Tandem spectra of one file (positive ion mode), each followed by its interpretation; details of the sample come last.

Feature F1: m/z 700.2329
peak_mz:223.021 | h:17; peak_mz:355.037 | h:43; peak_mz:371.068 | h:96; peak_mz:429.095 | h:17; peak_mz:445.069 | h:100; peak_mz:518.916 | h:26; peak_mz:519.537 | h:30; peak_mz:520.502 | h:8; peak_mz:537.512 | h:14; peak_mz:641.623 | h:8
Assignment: Reads as siloxane background ion. A better scan would help confirm this. RT = 18.4 min

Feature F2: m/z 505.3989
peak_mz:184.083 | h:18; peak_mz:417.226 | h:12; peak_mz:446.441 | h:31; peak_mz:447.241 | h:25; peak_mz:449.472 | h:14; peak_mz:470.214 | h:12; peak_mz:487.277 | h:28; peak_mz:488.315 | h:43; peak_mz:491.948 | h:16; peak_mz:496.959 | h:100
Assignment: Best ion formula, uncertain: C30H53N2O4+. A better scan would help confirm this. Much of the strong signal is not assigned to this ion. RT = 18.5 min

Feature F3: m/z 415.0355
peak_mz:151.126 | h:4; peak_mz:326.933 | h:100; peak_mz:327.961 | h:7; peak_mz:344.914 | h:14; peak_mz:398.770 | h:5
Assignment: Reads as inorganic or metal-containing ion. A better scan would help confirm this. RT = 18.7 min

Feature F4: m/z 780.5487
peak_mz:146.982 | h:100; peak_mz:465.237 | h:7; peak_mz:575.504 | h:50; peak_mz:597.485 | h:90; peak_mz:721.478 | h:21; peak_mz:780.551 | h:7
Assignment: C42H80NNaO8P+; most likely C42H80NO8P as [M+Na]+. No structure assigned. Class: Glycerophospholipids. RT = 19.0 min.
Assigned peaks: 780.551: C42H80NNaO8P+ precursor | 721.478: C39H71NaO8P+ loss of C3H9N | 575.504: C37H67O4+ | 465.237: C23H39NaO6P+ | 146.982: C2H5NaO4P+

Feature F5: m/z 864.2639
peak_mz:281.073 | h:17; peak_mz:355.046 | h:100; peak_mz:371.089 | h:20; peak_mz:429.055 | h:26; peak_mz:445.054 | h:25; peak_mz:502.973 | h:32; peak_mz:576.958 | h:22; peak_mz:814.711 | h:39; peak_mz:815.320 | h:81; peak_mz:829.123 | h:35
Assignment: Reads as siloxane background ion. A better scan would help confirm this. RT = 19.0 min

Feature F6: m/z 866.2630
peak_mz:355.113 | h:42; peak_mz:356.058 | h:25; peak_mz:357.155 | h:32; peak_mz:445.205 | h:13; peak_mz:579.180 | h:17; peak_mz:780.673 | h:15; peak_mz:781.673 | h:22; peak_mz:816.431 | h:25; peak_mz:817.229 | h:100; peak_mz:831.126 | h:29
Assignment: Reads as siloxane background ion. A better scan would help confirm this. RT = 19.0 min

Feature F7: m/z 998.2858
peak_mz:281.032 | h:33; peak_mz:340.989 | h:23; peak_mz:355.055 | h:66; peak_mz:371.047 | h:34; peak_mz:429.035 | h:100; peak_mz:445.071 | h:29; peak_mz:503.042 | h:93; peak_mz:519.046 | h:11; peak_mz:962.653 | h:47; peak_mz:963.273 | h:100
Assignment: Reads as siloxane background ion. A better scan would help confirm this. RT = 19.0 min

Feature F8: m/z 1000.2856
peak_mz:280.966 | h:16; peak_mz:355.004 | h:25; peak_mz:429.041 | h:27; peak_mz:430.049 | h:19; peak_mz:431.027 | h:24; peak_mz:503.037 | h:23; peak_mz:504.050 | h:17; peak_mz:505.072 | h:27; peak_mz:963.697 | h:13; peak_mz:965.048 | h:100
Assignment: Reads as siloxane background ion. A better scan would help confirm this. RT = 19.0 min

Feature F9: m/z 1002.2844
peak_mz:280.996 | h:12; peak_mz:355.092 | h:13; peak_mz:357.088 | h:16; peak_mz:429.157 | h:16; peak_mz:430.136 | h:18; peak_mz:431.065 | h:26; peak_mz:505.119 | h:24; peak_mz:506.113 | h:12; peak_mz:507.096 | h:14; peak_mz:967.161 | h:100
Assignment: Reads as siloxane background ion. A better scan would help confirm this. RT = 19.1 min

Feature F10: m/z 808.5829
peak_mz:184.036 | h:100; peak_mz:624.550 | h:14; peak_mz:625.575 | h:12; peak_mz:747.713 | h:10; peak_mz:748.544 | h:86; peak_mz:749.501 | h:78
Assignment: Best ion formula, uncertain: C46H83NO8P+. A better scan would help confirm this. RT = 19.1 min

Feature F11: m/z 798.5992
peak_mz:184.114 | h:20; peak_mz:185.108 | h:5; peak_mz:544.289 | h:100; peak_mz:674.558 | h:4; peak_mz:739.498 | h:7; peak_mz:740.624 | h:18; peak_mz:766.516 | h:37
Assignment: Ion formula C45H85NO8P+; adduct and structure open. A better scan would help confirm this. Much of the strong signal is not assigned to this ion. RT = 19.3 min

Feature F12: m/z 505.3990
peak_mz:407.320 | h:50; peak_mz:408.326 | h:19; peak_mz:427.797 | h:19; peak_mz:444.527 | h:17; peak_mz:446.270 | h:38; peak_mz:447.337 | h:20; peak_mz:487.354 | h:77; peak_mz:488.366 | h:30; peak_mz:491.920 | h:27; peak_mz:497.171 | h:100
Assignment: Best ion formula, uncertain: C30H53N2O4+. A better scan would help confirm this. RT = 19.3 min

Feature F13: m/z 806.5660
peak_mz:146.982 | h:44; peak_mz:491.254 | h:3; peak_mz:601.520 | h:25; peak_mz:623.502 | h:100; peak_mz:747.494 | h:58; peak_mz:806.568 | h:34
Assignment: Probably PC 36:3, C44H82NO8P, as [M+Na]+. RT = 19.4 min.
Assigned peaks: 806.568: C44H82NNaO8P+ precursor | 747.494: C41H73NaO8P+ loss of C3H9N | 601.520: C39H69O4+ | 146.982: C2H5NaO4P+

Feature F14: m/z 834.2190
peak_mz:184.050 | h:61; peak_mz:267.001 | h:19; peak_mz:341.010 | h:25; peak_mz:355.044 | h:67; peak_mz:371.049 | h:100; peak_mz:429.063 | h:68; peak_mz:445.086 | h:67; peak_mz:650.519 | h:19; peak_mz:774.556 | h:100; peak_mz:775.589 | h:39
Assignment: Reads as siloxane background ion. A better scan would help confirm this. RT = 19.6 min

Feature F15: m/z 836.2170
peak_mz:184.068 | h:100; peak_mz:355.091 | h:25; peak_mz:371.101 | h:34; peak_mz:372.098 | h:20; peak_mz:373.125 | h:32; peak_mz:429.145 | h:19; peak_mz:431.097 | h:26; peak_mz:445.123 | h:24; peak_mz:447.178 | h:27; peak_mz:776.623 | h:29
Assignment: Reads as siloxane background ion. A better scan would help confirm this. RT = 19.6 min

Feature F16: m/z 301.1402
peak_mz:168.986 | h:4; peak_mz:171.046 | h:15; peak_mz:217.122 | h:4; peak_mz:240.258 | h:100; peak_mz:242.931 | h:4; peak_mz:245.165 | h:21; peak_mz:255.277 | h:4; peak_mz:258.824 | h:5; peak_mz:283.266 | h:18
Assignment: Ion formula C16H22NaO4+; adduct and structure open. This ion alone may not settle the call. RT = 19.7 min

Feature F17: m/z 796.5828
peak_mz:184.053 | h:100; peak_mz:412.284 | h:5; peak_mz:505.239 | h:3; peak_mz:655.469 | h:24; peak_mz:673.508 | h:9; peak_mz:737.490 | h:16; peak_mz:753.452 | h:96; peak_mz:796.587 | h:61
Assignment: Best ion formula, uncertain: C45H83NO8P+. A better scan would help confirm this. RT = 19.8 min.
Assigned peaks: 796.587: C45H83NO8P+ precursor | 655.469: C37H68O7P+ loss of C8H15NO | 412.284: C26H38NO3+

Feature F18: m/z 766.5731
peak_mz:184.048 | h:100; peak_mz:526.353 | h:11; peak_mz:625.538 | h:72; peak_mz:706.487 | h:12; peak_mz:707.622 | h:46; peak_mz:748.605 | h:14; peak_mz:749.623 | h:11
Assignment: Best ion formula, uncertain: C44H81NO7P+. A better scan would help confirm this. RT = 19.8 min

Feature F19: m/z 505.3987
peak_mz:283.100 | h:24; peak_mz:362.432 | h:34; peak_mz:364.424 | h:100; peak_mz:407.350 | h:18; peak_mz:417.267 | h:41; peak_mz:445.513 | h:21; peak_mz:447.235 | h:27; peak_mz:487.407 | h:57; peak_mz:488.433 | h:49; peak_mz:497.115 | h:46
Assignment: Best ion formula, uncertain: C30H53N2O4+. A better scan would help confirm this. Much of the strong signal is not assigned to this ion. RT = 19.8 min

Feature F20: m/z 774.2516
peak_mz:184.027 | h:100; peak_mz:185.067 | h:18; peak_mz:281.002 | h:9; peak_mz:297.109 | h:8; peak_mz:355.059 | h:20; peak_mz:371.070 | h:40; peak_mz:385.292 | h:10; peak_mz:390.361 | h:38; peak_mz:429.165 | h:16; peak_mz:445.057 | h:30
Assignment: Reads as siloxane background ion. A better scan would help confirm this. RT = 19.9 min

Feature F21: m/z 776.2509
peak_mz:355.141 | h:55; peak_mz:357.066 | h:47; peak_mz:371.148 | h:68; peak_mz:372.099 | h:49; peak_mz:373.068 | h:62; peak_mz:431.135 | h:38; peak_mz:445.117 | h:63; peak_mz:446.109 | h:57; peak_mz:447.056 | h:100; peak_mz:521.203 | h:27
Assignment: Reads as siloxane background ion. A better scan would help confirm this. RT = 19.9 min

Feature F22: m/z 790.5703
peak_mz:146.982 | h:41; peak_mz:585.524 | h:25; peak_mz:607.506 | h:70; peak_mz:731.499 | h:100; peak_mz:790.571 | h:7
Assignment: C44H82NNaO7P+; most likely C44H82NO7P as [M+Na]+. No structure assigned. Class: Glycerophospholipids. RT = 19.9 min.
Assigned peaks: 790.571: C44H82NNaO7P+ precursor | 731.499: C41H73NaO7P+ loss of C3H9N | 585.524: C39H69O3+ | 146.982: C2H5NaO4P+

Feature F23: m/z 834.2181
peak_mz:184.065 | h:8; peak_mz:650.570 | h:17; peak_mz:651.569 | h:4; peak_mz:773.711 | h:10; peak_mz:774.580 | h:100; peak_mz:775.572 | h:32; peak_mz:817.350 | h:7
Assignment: Reads as siloxane background ion. A better scan would help confirm this. RT = 20.0 min

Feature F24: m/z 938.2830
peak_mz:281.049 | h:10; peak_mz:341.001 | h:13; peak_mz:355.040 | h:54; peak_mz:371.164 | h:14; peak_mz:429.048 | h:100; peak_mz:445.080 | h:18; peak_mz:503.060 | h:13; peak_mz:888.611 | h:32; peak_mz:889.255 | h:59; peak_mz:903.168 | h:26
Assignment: Reads as siloxane background ion. A better scan would help confirm this. RT = 20.3 min

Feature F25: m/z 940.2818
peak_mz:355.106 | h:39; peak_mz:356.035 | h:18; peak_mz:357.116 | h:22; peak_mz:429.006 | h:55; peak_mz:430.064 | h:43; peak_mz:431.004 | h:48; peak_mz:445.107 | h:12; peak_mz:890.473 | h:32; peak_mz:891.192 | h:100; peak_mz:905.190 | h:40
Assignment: Reads as siloxane background ion. A better scan would help confirm this. RT = 20.4 min

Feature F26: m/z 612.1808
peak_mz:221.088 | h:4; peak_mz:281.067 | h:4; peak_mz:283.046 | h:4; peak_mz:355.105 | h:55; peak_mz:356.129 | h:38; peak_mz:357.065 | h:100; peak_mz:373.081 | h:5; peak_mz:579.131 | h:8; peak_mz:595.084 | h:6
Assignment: Reads as siloxane background ion. A better scan would help confirm this. RT = 20.4 min

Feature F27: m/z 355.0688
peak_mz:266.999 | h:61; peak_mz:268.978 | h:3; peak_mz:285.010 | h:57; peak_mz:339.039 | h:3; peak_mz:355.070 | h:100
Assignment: Reads as siloxane background ion. RT = 20.4 min

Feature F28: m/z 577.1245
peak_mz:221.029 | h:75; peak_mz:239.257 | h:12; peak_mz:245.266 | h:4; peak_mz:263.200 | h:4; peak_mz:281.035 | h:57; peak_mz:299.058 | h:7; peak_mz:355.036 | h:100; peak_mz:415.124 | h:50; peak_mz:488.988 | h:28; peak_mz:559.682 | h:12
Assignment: Reads as siloxane background ion. A better scan would help confirm this. RT = 20.5 min

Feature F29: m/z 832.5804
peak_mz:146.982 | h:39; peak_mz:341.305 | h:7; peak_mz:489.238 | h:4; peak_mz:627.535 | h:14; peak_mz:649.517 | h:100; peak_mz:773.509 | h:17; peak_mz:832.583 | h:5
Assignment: A weak lead: PC 38:4, C46H84NO8P, [M+Na]+. RT = 20.6 min.
Assigned peaks: 832.583: C46H84NNaO8P+ precursor | 773.509: C43H75NaO8P+ loss of C3H9N | 627.535: C41H71O4+ | 489.238: C25H39NaO6P+ | 341.305: C21H41O3+ | 146.982: C2H5NaO4P+

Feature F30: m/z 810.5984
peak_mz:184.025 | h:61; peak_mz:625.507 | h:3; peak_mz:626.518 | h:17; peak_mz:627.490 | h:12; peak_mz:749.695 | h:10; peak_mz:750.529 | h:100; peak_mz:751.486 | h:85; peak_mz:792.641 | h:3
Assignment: Ion formula C46H85NO8P+; adduct and structure open. A better scan would help confirm this. Much of the strong signal is not assigned to this ion. RT = 20.8 min

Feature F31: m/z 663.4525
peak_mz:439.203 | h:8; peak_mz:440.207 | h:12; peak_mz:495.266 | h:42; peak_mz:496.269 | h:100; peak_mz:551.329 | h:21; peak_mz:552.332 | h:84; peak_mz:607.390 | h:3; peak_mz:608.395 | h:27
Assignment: [M+H]+ of C42H63O4P; best candidate, uncertain: Tris(2,4-di-tert-butylphenyl)phosphate, CC(C)(C)c1ccc(OP(=O)(Oc2ccc(C(C)(C)C)cc2C(C)(C)C)Oc2ccc(C(C)(C)C)cc2C(C)(C)C)c(C(C)(C)C)c1. RT = 21.0 min

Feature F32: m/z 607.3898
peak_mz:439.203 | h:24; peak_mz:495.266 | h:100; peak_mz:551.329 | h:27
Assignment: C38H56O4P+; most likely C38H55O4P as [M+H]+. No structure assigned. Class: Organic phosphoric acids and derivatives. RT = 21.1 min.
Ranked candidates for C38H55O4P [M+H]+: CC(C)(C)c1ccc(OP(=O)(Oc2ccc(C(C)(C)C)cc2C(C)(C)C)Oc2ccc(C(C)(C)C)cc2C(C)(C)C)cc1 (in silico): 0.16 | (2-tert-butylphenyl) bis(2,4-ditert-butylphenyl) phosphate, CC(C)(C)c1ccc(OP(=O)(Oc2ccccc2C(C)(C)C)Oc2ccc(C(C)(C)C)cc2C(C)(C)C)c(C(C)(C)C)c1: 0.04 | none of these: 0.80
Assigned peaks: 551.329: C34H48O4P+ loss of C4H8 | 495.266: C30H40O4P+ loss of C8H16 | 439.203: C26H32O4P+ loss of C12H24

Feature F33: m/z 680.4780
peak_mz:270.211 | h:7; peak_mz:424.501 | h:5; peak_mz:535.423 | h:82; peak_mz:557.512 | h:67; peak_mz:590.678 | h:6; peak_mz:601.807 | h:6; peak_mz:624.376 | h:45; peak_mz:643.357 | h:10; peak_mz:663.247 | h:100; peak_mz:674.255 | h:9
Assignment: Best ion formula, uncertain: C42H67NO4P+. This ion alone may not settle the call. RT = 21.1 min

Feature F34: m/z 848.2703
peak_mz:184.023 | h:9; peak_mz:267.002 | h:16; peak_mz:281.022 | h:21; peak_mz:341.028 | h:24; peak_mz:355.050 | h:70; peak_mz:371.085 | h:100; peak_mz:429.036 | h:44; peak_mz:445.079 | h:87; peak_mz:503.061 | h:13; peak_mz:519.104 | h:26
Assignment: Reads as siloxane background ion. A better scan would help confirm this. RT = 21.3 min

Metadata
Instrument: LTQ Velos ETD
Run type: pooled QC
Method: lipidomics LC-MS/MS positive mode
Title: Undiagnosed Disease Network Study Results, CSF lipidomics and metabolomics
